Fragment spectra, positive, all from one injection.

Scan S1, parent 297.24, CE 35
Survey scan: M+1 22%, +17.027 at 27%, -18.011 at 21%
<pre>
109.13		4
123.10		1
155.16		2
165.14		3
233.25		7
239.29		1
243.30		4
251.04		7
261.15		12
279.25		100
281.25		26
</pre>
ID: Ion formula probably C18H33O3+. This scan alone may not settle the call. Retention time: 45.5 min.

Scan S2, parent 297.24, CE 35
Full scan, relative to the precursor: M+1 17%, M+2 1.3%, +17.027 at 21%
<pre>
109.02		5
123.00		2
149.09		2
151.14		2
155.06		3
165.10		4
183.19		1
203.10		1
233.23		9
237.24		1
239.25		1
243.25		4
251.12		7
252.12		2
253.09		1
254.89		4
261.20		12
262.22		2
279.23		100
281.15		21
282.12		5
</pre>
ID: Ion formula probably C18H33O3+. This scan alone may not settle the call. Retention time: 45.6 min.

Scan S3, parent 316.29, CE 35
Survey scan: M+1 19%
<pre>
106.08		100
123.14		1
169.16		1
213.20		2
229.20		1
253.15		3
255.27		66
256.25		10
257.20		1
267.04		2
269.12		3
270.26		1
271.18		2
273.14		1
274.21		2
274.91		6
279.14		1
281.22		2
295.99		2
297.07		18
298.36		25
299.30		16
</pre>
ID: Ion formula probably C18H38NO3+. Confidence 0.66. Retention time: 45.9 min.
Candidates for C18H34O3 [M+NH4]+, with the chance of each: FA 18:1+1O, CCCCCCCCC1OC1CCCCCCCC(=O)O (10%); other (90%)

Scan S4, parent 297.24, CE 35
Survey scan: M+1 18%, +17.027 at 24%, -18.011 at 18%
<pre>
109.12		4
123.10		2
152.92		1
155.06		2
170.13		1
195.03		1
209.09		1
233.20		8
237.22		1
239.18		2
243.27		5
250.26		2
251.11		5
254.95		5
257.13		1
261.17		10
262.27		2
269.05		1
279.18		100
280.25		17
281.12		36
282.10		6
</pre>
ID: Ion formula probably C18H33O3+. This scan alone may not settle the call. Retention time: 45.6 min.

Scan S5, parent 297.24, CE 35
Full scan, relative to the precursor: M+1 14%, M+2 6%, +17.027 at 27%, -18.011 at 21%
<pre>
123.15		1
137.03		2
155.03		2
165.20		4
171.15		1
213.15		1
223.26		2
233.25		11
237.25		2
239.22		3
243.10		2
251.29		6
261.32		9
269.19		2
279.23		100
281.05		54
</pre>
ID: Ion formula probably C18H33O3+. This scan alone may not settle the call. Retention time: 45.8 min.

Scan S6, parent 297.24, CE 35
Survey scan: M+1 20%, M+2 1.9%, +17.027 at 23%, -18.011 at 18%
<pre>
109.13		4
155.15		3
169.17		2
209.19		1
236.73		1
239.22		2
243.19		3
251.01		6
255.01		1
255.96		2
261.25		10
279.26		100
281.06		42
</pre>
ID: Ion formula probably C18H33O3+. This scan alone may not settle the call. Retention time: 45.7 min.

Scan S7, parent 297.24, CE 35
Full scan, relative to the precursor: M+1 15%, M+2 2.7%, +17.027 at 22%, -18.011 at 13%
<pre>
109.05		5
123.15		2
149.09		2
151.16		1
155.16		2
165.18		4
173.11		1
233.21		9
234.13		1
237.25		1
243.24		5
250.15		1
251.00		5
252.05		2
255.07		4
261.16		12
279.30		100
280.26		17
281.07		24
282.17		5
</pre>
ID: Ion formula probably C18H33O3+. This scan alone may not settle the call. Retention time: 45.6 min.

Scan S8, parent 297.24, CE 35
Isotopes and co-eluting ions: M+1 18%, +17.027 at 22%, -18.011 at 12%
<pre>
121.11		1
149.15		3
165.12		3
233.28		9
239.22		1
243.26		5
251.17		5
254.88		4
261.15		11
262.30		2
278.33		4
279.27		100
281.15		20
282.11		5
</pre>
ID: Ion formula probably C18H33O3+. This scan alone may not settle the call. Retention time: 45.5 min.

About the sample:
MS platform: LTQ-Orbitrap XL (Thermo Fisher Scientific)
This injection: blank or medium control
Study: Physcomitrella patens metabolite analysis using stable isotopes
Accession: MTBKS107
